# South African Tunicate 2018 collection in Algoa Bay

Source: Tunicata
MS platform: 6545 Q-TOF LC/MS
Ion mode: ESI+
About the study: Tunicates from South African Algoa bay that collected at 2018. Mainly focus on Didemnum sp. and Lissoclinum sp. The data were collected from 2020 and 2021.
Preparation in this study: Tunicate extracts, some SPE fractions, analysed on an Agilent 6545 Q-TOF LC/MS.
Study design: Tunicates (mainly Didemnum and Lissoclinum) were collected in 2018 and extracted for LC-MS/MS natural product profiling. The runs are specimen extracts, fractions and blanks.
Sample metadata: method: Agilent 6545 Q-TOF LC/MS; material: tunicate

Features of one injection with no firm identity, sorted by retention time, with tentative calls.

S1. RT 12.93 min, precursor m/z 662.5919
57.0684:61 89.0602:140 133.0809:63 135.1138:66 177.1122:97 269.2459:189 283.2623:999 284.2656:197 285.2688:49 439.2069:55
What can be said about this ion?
Formula candidates: C38H80NO7+ (53% of fragment height). Under C38H80NO7+: main product ions: 283.2623 C18H35O2+, 269.2459 C17H33O2+. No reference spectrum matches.

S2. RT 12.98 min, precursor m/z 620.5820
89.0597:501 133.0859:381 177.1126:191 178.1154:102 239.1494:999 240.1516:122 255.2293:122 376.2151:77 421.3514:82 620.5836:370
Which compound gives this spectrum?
Low-mass fragments fit 133.0859 C6H13O3+, 89.0597 C4H9O2+. Formula: undetermined. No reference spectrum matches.

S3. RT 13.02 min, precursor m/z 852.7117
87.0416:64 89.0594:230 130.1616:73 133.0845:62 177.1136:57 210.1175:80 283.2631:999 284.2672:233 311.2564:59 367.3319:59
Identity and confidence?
Low-mass fragments fit 89.0594 C4H9O2+. Formula: undetermined. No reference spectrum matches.
